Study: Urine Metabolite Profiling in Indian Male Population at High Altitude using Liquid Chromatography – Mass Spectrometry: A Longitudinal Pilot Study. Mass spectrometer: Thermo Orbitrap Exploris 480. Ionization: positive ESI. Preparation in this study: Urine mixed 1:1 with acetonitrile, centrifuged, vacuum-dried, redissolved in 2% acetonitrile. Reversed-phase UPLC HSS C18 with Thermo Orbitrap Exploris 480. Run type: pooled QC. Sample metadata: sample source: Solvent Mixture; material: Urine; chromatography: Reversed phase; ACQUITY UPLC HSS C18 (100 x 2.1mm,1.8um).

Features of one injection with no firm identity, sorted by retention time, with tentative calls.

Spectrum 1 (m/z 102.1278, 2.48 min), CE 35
(58.0652,80) C3H8N+ (loss of C3H8); (61.0397,61); (74.0965,266) C4H12N+ (loss of C2H4); (85.0285,59); (102.1277,9999) C6H16N+ (precursor)
-> Ion C6H16N+, likely [M+H]+ of C6H15N; structure open. (p = 0.78).
Candidates for C6H15N [M+H]+, with the chance of each: Triethylamine, CCN(CC)CC 0.45; hexylamine, CCCCCCN 0.14; not listed 0.41

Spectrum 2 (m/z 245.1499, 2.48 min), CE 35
(86.0601,438) C4H8NO+; (86.0965,7206) C5H12N+; (87.0999,414); (114.0914,452) C6H12NO+; (132.0656,9999) C5H10NO3+; (133.0688,506); (214.0534,1521); (227.0854,508)
-> Tentatively CC(C)CC(N)C(=O)N1CC(O)CC1C(=O)O or a related isomer (C11H20N2O4, [M+H]+). (p = 0.69).
Candidates for C11H20N2O4 [M+H]+, with the chance of each: CC(C)CC(N)C(=O)N1CC(O)CC1C(=O)O 0.69; isoleucyl-hydroxyproline, CCC(C)C(N)C(=O)N1CC(O)CC1C(=O)O 0.13; not listed 0.18

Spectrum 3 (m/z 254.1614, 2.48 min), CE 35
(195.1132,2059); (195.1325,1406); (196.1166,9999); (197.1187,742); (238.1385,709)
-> Composition C11H20N5O2+; not identified further. A better scan would help confirm this. Some main peaks are unassigned, so the spectrum may be mixed.

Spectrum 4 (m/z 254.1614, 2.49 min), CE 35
(194.1290,1365) C10H16N3O+ (loss of CH4N2O); (195.1129,9901) C10H15N2O2+ (loss of CH5N3); (196.1167,833); (237.1350,738) C11H17N4O2+ (loss of NH3); (254.1614,9999) C11H20N5O2+ (precursor)
-> Tentatively Verpacamide A, NC(N)=NCCCC1NC(=O)C2CCCN2C1=O or a related isomer (C11H19N5O2, [M+H]+). Likely class: Carboxylic acids and derivatives. (p = 0.60).
Candidates for C11H19N5O2 [M+H]+, with the chance of each: Verpacamide A, NC(N)=NCCCC1NC(=O)C2CCCN2C1=O 0.60; not listed 0.40

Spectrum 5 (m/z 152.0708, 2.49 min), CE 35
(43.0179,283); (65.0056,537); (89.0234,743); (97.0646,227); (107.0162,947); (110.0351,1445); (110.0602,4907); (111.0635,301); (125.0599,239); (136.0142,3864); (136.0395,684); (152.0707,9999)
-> Ion C8H10NO2+, likely [M+H]+ of C8H9NO2; structure open.

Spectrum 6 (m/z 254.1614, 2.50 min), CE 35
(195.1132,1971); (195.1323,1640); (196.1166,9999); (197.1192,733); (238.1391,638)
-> Composition C11H20N5O2+; not identified further. A better scan would help confirm this. Some main peaks are unassigned, so the spectrum may be mixed.

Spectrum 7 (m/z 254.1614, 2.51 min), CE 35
(194.1289,1324) C10H16N3O+ (loss of CH4N2O); (195.1129,9760) C10H15N2O2+ (loss of CH5N3); (196.1166,1056); (237.1351,726) C11H17N4O2+ (loss of NH3); (254.1615,9999) C11H20N5O2+ (precursor)
-> Tentatively Verpacamide A, NC(N)=NCCCC1NC(=O)C2CCCN2C1=O or a related isomer (C11H19N5O2, [M+H]+). (p = 0.59).
Candidates for C11H19N5O2 [M+H]+, with the chance of each: Verpacamide A, NC(N)=NCCCC1NC(=O)C2CCCN2C1=O 0.59; not listed 0.41

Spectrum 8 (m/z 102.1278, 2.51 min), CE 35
(58.0651,95) C3H8N+ (loss of C3H8); (61.0397,64); (74.0965,224) C4H12N+ (loss of C2H4); (85.0285,72); (102.1278,9999) C6H16N+ (precursor)
-> Ion C6H16N+, likely [M+H]+ of C6H15N; structure open. (p = 0.78).
Candidates for C6H15N [M+H]+, with the chance of each: Triethylamine, CCN(CC)CC 0.41; hexylamine, CCCCCCN 0.16; not listed 0.43

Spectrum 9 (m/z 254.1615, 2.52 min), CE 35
(194.1290,1535) C10H16N3O+ (loss of CH4N2O); (195.1130,9647) C10H15N2O2+ (loss of CH5N3); (196.1168,1232); (237.1349,553) C11H17N4O2+ (loss of NH3); (254.1615,9999) C11H20N5O2+ (precursor)
-> Tentatively Verpacamide A, NC(N)=NCCCC1NC(=O)C2CCCN2C1=O or a related isomer (C11H19N5O2, [M+H]+). (p = 0.59).
Candidates for C11H19N5O2 [M+H]+, with the chance of each: Verpacamide A, NC(N)=NCCCC1NC(=O)C2CCCN2C1=O 0.59; not listed 0.41

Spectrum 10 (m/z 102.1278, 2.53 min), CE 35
(58.0651,73) C3H8N+ (loss of C3H8); (61.0396,55); (74.0965,244) C4H12N+ (loss of C2H4); (85.0285,50); (102.1278,9999) C6H16N+ (precursor)
-> Ion C6H16N+, likely [M+H]+ of C6H15N; structure open. Likely class: Organonitrogen compounds. (p = 0.78).
Candidates for C6H15N [M+H]+, with the chance of each: Triethylamine, CCN(CC)CC 0.41; hexylamine, CCCCCCN 0.14; not listed 0.45

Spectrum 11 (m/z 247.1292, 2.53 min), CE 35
(72.0808,9999) C4H10N+ valine immonium; (73.0842,416); (84.0444,3789) C4H6NO+; (91.0543,402) C7H7+; (118.0863,8251) C5H12NO2+ (piece *NC(C(=O)O)C(C)C); (119.0895,487); (130.0499,2690) C5H8NO3+ (piece *C(=O)CCC(N)C(=O)O); (184.0970,3386) C9H14NO3+ (loss of CH5NO2); (230.1026,2146) C10H16NO5+ (loss of NH3); (247.1291,624) C10H19N2O5+ (precursor)
-> Likely gamma-glutamylvaline, CC(C)C(NC(=O)CCC(N)C(=O)O)C(=O)O (C10H18N2O5, [M+H]+). (p = 0.70).
Candidates for C10H18N2O5 [M+H]+, with the chance of each: gamma-glutamylvaline, CC(C)C(NC(=O)CCC(N)C(=O)O)C(=O)O 0.70; 2-amino-5-[[(1S)-1-carboxybutyl]amino]-5-oxopentanoic acid, CCCC(NC(=O)CCC(N)C(=O)O)C(=O)O 0.04; not listed 0.26

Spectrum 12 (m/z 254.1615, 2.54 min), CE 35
(194.1291,1426) C10H16N3O+ (loss of CH4N2O); (195.1130,9999) C10H15N2O2+ (loss of CH5N3); (196.1165,935); (237.1349,769) C11H17N4O2+ (loss of NH3); (254.1615,9799) C11H20N5O2+ (precursor)
-> Tentatively Verpacamide A, NC(N)=NCCCC1NC(=O)C2CCCN2C1=O or a related isomer (C11H19N5O2, [M+H]+). (p = 0.59).
Candidates for C11H19N5O2 [M+H]+, with the chance of each: Verpacamide A, NC(N)=NCCCC1NC(=O)C2CCCN2C1=O 0.59; not listed 0.41

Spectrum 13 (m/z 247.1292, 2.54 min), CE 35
(72.0809,9999) C4H10N+ valine immonium; (73.0843,419); (84.0445,3069) C4H6NO+; (118.0864,8520) C5H12NO2+ (piece *NC(C(=O)O)C(C)C); (119.0898,476); (130.0500,2413) C5H8NO3+ (piece *C(=O)CCC(N)C(=O)O); (156.1023,413) C8H14NO2+ (loss of C2H5NO3); (184.0971,3254) C9H14NO3+ (loss of CH5NO2); (230.1027,2137) C10H16NO5+ (loss of NH3); (247.1293,633) C10H19N2O5+ (precursor)
-> Likely gamma-glutamylvaline, CC(C)C(NC(=O)CCC(N)C(=O)O)C(=O)O (C10H18N2O5, [M+H]+). (p = 0.71).
Candidates for C10H18N2O5 [M+H]+, with the chance of each: gamma-glutamylvaline, CC(C)C(NC(=O)CCC(N)C(=O)O)C(=O)O 0.71; 2-amino-5-[[(1S)-1-carboxybutyl]amino]-5-oxopentanoic acid, CCCC(NC(=O)CCC(N)C(=O)O)C(=O)O 0.04; not listed 0.25

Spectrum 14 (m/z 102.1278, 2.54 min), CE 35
(58.0653,58) C3H8N+ (loss of C3H8); (61.0397,62); (74.0965,248) C4H12N+ (loss of C2H4); (85.0285,76); (102.1278,9999) C6H16N+ (precursor)
-> Ion C6H16N+, likely [M+H]+ of C6H15N; structure open. (p = 0.83).
Candidates for C6H15N [M+H]+, with the chance of each: Triethylamine, CCN(CC)CC 0.49; hexylamine, CCCCCCN 0.15; 1,3-Dimethylbutylamine, CC(C)CC(C)N 0.03; not listed 0.33

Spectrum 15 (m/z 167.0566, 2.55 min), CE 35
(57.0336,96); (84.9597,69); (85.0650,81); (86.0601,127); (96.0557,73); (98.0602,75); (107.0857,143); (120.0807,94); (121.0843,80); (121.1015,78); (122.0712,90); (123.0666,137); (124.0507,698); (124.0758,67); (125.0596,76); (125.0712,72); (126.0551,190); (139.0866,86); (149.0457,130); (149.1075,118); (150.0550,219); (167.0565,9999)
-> Ion C6H7N4O2+, likely [M+H]+ of C6H6N4O2; structure open.

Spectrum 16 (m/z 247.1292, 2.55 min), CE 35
(72.0808,9999) C4H10N+ valine immonium; (73.0842,438); (84.0445,3584) C4H6NO+; (118.0864,7987) C5H12NO2+ (piece *NC(C(=O)O)C(C)C); (119.0897,475); (130.0500,2568) C5H8NO3+ (piece *C(=O)CCC(N)C(=O)O); (156.1022,431) C8H14NO2+ (loss of C2H5NO3); (184.0971,3108) C9H14NO3+ (loss of CH5NO2); (230.1027,1944) C10H16NO5+ (loss of NH3); (247.1292,640) C10H19N2O5+ (precursor)
-> Likely gamma-glutamylvaline, CC(C)C(NC(=O)CCC(N)C(=O)O)C(=O)O (C10H18N2O5, [M+H]+). (p = 0.70).
Candidates for C10H18N2O5 [M+H]+, with the chance of each: gamma-glutamylvaline, CC(C)C(NC(=O)CCC(N)C(=O)O)C(=O)O 0.70; 2-amino-5-[[(1S)-1-carboxybutyl]amino]-5-oxopentanoic acid, CCCC(NC(=O)CCC(N)C(=O)O)C(=O)O 0.04; not listed 0.26

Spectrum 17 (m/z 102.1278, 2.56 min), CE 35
(58.0651,92) C3H8N+ (loss of C3H8); (61.0397,84); (74.0965,244) C4H12N+ (loss of C2H4); (85.0284,56); (102.1278,9999) C6H16N+ (precursor)
-> Ion C6H16N+, likely [M+H]+ of C6H15N; structure open. Likely class: Organonitrogen compounds. (p = 0.78).
Candidates for C6H15N [M+H]+, with the chance of each: Triethylamine, CCN(CC)CC 0.41; hexylamine, CCCCCCN 0.19; 1,3-Dimethylbutylamine, CC(C)CC(C)N 0.03; not listed 0.37

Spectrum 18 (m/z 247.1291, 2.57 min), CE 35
(72.0808,9999) C4H10N+ valine immonium; (84.0444,3701) C4H6NO+; (118.0864,8241) C5H12NO2+ (piece *NC(C(=O)O)C(C)C); (119.0896,410); (130.0500,2700) C5H8NO3+ (piece *C(=O)CCC(N)C(=O)O); (184.0971,2868) C9H14NO3+ (loss of CH5NO2); (230.1026,1938) C10H16NO5+ (loss of NH3); (247.1298,663) C10H19N2O5+ (precursor)
-> Likely gamma-glutamylvaline, CC(C)C(NC(=O)CCC(N)C(=O)O)C(=O)O (C10H18N2O5, [M+H]+). (p = 0.71).
Candidates for C10H18N2O5 [M+H]+, with the chance of each: gamma-glutamylvaline, CC(C)C(NC(=O)CCC(N)C(=O)O)C(=O)O 0.71; 2-amino-5-[[(1S)-1-carboxybutyl]amino]-5-oxopentanoic acid, CCCC(NC(=O)CCC(N)C(=O)O)C(=O)O 0.04; not listed 0.25

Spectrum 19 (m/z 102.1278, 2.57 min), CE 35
(58.0652,69) C3H8N+ (loss of C3H8); (60.0444,58); (61.0397,68); (74.0965,255) C4H12N+ (loss of C2H4); (85.0285,58); (102.1278,9999) C6H16N+ (precursor)
-> Ion C6H16N+, likely [M+H]+ of C6H15N; structure open. (p = 0.78).
Candidates for C6H15N [M+H]+, with the chance of each: Triethylamine, CCN(CC)CC 0.42; hexylamine, CCCCCCN 0.13; 1,3-Dimethylbutylamine, CC(C)CC(C)N 0.03; not listed 0.42

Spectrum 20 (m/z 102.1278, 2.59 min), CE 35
(58.0651,70) C3H8N+ (loss of C3H8); (60.0444,53); (61.0397,65); (74.0965,226) C4H12N+ (loss of C2H4); (85.0284,55); (102.1278,9999) C6H16N+ (precursor)
-> Ion C6H16N+, likely [M+H]+ of C6H15N; structure open. (p = 0.83).
Candidates for C6H15N [M+H]+, with the chance of each: Triethylamine, CCN(CC)CC 0.41; hexylamine, CCCCCCN 0.13; not listed 0.46

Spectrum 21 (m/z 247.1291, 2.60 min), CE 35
(72.0809,9999) C4H10N+ valine immonium; (73.0843,550); (84.0445,3337) C4H6NO+; (118.0864,8173) C5H12NO2+ (piece *NC(C(=O)O)C(C)C); (119.0897,464); (130.0500,2331) C5H8NO3+ (piece *C(=O)CCC(N)C(=O)O); (156.1020,419) C8H14NO2+ (loss of C2H5NO3); (184.0971,2986) C9H14NO3+ (loss of CH5NO2); (230.1026,1949) C10H16NO5+ (loss of NH3); (247.1295,627) C10H19N2O5+ (precursor)
-> Likely gamma-glutamylvaline, CC(C)C(NC(=O)CCC(N)C(=O)O)C(=O)O (C10H18N2O5, [M+H]+). (p = 0.70).
Candidates for C10H18N2O5 [M+H]+, with the chance of each: gamma-glutamylvaline, CC(C)C(NC(=O)CCC(N)C(=O)O)C(=O)O 0.70; 2-amino-5-[[(1S)-1-carboxybutyl]amino]-5-oxopentanoic acid, CCCC(NC(=O)CCC(N)C(=O)O)C(=O)O 0.04; not listed 0.26

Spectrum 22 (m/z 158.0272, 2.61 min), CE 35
(70.0653,110) C4H8N+ (loss of C2O2S); (98.0600,112) C5H8NO+ (loss of COS); (112.0218,198) C5H6NS+ (loss of CH2O2); (112.0758,90); (113.0294,258); (113.0711,126); (115.0868,52); (116.0707,102); (140.0164,68) C6H6NOS+ (loss of H2O); (140.0702,78); (158.0271,9999) C6H8NO2S+ (precursor)
-> Ion C6H8NO2S+, likely [M+H]+ of C6H7NO2S; structure open. (p = 0.90).
Candidates for C6H7NO2S [M+H]+, with the chance of each: Cc1ncsc1CC(=O)O 0.24; not listed 0.76
